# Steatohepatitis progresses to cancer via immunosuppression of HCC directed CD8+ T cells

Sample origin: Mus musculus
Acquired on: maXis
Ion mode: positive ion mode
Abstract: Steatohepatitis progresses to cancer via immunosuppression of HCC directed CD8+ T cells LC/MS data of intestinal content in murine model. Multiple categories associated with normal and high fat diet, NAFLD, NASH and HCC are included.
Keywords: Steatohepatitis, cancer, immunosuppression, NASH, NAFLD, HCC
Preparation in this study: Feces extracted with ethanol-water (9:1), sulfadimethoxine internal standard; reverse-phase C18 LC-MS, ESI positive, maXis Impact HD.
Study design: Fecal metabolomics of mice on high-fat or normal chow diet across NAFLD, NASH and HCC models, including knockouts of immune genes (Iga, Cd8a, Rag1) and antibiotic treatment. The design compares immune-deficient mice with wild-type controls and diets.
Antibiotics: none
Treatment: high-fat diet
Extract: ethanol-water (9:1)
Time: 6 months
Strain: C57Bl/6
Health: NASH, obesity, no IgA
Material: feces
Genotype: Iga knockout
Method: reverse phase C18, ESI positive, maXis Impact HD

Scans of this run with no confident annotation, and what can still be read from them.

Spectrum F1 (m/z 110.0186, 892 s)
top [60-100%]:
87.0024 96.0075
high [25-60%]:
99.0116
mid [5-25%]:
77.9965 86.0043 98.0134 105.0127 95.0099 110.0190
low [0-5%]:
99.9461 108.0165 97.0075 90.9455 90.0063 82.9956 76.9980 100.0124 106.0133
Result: Reads as magnesium adduct ion (MgC2H7O2Na+). This scan alone may not settle the call.

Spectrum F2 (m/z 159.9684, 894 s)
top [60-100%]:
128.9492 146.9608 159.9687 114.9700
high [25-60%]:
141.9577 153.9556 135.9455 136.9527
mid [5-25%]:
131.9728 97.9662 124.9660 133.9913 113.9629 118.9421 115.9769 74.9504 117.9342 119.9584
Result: Reads as inorganic or metal-containing ion.

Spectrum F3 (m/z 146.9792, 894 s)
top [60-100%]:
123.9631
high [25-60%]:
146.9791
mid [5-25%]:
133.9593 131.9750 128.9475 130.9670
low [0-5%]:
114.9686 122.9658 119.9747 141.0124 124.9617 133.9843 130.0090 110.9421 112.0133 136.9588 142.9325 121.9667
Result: Reads as inorganic or metal-containing ion. This scan alone may not settle the call.

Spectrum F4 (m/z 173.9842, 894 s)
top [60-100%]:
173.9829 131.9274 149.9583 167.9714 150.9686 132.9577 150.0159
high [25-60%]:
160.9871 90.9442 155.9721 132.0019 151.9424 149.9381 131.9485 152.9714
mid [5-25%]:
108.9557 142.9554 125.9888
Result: Reads as inorganic or metal-containing ion.

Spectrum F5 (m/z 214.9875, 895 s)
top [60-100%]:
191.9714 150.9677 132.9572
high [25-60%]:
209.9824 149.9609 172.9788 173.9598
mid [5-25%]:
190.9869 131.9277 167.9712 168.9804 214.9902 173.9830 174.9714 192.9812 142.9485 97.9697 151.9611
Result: Reads as inorganic or metal-containing ion.

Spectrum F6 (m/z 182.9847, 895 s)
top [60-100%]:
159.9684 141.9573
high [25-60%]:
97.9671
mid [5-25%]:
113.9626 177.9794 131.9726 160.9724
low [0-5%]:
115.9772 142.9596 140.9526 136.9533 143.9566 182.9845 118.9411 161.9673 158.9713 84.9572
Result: Reads as inorganic or metal-containing ion.

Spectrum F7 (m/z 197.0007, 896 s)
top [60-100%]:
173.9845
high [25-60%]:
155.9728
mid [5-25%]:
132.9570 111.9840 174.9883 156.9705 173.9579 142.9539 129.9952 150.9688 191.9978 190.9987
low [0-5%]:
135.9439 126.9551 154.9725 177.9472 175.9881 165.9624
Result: Reads as inorganic or metal-containing ion.

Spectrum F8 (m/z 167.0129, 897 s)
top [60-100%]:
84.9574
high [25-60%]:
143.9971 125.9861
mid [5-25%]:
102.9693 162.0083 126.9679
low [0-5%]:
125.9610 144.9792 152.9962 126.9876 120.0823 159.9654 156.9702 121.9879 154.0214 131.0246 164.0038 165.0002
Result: Reads as inorganic or metal-containing ion.

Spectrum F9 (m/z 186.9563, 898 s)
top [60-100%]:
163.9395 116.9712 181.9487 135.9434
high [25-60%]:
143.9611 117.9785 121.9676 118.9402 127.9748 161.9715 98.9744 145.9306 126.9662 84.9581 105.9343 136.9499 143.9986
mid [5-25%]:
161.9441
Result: Reads as inorganic or metal-containing ion.

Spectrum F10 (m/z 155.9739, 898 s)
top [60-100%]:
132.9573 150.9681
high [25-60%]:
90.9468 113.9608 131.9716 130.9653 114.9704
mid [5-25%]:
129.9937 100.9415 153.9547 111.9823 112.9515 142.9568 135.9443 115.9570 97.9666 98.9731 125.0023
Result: Reads as inorganic or metal-containing ion.

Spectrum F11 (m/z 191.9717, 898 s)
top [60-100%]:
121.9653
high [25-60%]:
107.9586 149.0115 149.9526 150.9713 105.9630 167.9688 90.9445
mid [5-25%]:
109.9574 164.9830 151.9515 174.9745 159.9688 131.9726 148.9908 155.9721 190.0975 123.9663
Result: Reads as inorganic or metal-containing ion.

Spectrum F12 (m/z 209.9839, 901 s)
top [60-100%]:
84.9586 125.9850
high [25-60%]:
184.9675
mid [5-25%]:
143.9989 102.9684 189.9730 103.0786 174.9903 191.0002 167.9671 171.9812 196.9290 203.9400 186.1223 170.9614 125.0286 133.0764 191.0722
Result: Reads as inorganic or metal-containing ion.
